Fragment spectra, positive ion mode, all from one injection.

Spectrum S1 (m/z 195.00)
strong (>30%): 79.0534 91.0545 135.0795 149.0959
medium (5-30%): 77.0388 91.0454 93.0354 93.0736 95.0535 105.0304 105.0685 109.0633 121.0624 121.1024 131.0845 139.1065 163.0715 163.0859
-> No confident match or formula. Retention time: 8.0 min.

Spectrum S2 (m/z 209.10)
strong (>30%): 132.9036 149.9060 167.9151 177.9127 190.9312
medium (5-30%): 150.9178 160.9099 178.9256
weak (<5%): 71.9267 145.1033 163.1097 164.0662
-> Likely inorganic or metal-containing ion. Retention time: 8.0 min.

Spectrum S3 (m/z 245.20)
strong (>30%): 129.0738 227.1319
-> Likely inorganic or metal-containing ion. This scan alone may not settle the call. Retention time: 8.0 min.

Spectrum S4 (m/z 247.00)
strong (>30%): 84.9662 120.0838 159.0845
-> Likely inorganic or metal-containing ion. This scan alone may not settle the call. Retention time: 8.0 min.

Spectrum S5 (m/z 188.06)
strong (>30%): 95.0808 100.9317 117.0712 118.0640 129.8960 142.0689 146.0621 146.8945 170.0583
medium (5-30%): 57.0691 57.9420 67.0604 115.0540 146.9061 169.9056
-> Likely inorganic or metal-containing ion. This scan alone may not settle the call. Retention time: 8.0 min.

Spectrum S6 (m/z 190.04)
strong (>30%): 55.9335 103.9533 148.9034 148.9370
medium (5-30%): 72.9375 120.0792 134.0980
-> Likely inorganic or metal-containing ion. This scan alone may not settle the call. Retention time: 8.0 min.

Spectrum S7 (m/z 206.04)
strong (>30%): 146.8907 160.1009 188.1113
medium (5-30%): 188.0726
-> Likely inorganic or metal-containing ion. This scan alone may not settle the call. Retention time: 8.0 min.

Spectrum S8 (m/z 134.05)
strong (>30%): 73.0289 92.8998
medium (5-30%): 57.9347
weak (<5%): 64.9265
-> Likely inorganic or metal-containing ion. This scan alone may not settle the call. Retention time: 8.0 min.

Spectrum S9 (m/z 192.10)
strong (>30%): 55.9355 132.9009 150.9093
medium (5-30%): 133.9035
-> Likely inorganic or metal-containing ion. This scan alone may not settle the call. Retention time: 8.0 min.

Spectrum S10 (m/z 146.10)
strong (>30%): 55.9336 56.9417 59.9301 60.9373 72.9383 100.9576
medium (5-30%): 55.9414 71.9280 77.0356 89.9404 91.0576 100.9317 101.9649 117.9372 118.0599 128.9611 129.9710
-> Likely inorganic or metal-containing ion. Retention time: 8.0 min.

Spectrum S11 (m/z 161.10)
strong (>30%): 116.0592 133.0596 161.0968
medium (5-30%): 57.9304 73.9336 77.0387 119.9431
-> Likely inorganic or metal-containing ion. This scan alone may not settle the call. Retention time: 8.1 min.

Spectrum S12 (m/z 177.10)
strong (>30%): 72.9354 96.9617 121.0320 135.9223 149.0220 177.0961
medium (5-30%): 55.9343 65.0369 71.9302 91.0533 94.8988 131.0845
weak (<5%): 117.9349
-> Likely inorganic or metal-containing ion. This scan alone may not settle the call. Retention time: 8.1 min.

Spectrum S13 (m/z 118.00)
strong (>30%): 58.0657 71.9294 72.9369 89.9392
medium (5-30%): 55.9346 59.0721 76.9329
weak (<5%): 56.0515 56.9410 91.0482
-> Likely inorganic or metal-containing ion. Retention time: 8.1 min.

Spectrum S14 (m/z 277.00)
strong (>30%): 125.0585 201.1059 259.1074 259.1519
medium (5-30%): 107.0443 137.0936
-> Likely inorganic or metal-containing ion. This scan alone may not settle the call. Retention time: 8.1 min.

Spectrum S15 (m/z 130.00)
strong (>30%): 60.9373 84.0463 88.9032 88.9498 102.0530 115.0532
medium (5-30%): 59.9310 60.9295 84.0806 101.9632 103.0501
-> Likely inorganic or metal-containing ion. This scan alone may not settle the call. Retention time: 8.1 min.

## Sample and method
Sample origin: Mus musculus
Instrument: ABI Sciex 5600 TripleTOF
Study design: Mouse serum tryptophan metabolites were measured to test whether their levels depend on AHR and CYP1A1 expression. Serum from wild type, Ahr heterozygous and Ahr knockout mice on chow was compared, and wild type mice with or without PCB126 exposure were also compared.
Genotype: Ahr knockout (Ahr-/-)
Material: serum
Treatment: none (chow diet)
Sample: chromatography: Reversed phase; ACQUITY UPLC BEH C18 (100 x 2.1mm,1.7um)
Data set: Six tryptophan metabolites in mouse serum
